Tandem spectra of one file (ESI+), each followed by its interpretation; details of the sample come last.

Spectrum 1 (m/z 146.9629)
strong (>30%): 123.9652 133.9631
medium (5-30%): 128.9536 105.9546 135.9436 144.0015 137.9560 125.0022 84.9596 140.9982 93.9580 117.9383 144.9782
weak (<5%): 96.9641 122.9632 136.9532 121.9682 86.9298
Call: Reads as inorganic or metal-containing ion. It comes off at 13.8 min.

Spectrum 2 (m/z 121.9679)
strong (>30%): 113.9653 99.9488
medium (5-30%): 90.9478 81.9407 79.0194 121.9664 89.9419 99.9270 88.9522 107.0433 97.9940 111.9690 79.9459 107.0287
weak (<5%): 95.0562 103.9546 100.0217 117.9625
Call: Reads as inorganic or metal-containing ion. It comes off at 13.8 min.

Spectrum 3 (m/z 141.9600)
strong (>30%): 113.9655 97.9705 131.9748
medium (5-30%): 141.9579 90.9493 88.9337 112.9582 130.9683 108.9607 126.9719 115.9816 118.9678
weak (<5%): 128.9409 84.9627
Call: Reads as inorganic or metal-containing ion. It comes off at 14.0 min.

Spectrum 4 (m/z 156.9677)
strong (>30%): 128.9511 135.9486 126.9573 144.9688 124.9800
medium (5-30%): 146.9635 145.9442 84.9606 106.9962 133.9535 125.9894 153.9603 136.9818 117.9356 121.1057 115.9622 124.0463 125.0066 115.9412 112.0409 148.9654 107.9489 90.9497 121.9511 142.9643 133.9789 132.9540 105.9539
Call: Reads as inorganic or metal-containing ion. It comes off at 14.0 min.

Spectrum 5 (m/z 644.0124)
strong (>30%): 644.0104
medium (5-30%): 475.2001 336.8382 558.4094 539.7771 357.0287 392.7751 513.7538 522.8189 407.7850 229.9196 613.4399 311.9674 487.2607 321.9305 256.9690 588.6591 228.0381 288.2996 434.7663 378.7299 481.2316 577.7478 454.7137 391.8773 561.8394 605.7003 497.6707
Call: Reads as inorganic or metal-containing ion. It comes off at 14.0 min.

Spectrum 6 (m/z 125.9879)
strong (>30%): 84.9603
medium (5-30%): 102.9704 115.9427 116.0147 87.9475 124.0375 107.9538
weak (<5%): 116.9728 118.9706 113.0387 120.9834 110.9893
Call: Reads as inorganic or metal-containing ion. It comes off at 14.0 min.

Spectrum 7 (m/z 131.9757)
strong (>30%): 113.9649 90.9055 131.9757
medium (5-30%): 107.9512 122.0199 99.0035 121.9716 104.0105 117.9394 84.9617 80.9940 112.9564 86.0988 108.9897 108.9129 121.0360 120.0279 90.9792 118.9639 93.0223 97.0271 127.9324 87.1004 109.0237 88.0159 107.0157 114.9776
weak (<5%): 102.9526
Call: Reads as inorganic or metal-containing ion. It comes off at 14.0 min.

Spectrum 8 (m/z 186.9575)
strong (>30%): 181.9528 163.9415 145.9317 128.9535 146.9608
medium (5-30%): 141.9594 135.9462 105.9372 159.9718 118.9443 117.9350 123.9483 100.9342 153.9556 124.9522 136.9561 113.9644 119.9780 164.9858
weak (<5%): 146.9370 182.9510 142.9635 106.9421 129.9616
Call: Reads as inorganic or metal-containing ion. It comes off at 14.1 min.

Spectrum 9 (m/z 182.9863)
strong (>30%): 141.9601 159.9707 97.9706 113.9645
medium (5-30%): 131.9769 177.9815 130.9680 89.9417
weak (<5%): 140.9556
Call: Reads as inorganic or metal-containing ion. It comes off at 14.1 min.

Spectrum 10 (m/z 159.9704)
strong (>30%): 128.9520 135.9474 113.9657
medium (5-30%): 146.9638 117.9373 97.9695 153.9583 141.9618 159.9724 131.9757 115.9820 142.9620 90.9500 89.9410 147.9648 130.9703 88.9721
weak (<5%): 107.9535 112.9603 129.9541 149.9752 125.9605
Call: Reads as inorganic or metal-containing ion. It comes off at 14.1 min.

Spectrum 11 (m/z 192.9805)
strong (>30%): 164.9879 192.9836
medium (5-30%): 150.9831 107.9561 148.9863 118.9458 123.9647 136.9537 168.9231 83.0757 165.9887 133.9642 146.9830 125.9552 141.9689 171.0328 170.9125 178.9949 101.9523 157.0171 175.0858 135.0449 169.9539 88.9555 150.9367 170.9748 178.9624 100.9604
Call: Reads as inorganic or metal-containing ion. It comes off at 14.2 min.

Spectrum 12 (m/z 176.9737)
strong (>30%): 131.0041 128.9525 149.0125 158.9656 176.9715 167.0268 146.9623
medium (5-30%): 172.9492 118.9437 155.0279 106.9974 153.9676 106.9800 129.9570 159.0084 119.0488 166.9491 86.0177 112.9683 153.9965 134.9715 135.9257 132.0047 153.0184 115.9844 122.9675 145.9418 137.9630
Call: No annotation. It comes off at 14.2 min.

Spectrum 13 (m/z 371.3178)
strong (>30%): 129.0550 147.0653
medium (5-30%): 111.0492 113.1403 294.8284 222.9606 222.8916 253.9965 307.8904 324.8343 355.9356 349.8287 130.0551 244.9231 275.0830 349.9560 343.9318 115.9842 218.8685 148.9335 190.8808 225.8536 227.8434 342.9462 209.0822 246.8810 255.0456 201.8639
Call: Ion formula C22H43O4+; adduct and structure open. A better scan would help confirm this. It comes off at 14.2 min.
Fragment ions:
  129.0550 C6H9O3+

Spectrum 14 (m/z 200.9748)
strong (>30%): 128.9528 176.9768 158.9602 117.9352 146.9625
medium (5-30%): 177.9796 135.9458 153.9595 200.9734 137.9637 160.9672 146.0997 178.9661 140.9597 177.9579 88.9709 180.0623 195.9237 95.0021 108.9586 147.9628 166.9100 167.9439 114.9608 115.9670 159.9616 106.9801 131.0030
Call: Reads as inorganic or metal-containing ion. It comes off at 14.3 min.

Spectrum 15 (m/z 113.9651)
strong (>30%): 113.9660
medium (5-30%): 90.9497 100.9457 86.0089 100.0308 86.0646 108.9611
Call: Reads as inorganic or metal-containing ion. A better scan would help confirm this. It comes off at 14.4 min.

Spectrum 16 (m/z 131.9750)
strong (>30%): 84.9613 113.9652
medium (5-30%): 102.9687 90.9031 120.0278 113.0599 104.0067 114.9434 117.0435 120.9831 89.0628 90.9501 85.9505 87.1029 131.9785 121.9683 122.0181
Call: Reads as inorganic or metal-containing ion. It comes off at 14.5 min.

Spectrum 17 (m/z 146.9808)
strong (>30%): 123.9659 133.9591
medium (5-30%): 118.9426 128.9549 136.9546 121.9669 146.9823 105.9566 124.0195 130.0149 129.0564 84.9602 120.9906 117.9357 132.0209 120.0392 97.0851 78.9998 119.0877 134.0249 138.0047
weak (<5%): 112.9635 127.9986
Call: Reads as inorganic or metal-containing ion. It comes off at 14.5 min.

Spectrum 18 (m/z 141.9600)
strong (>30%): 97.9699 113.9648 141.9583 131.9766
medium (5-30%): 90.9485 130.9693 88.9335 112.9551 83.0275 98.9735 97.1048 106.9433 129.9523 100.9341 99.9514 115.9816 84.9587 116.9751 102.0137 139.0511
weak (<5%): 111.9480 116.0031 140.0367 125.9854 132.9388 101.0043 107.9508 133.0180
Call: Reads as inorganic or metal-containing ion. It comes off at 14.6 min.

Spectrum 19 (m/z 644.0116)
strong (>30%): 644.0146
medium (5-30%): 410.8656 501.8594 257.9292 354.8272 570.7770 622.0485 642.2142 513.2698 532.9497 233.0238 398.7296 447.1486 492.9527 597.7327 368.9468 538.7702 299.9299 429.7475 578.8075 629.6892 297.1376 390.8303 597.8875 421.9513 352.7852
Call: Reads as inorganic or metal-containing ion. It comes off at 14.6 min.

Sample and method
Instrument: maXis 4G
Run type: blank
Title: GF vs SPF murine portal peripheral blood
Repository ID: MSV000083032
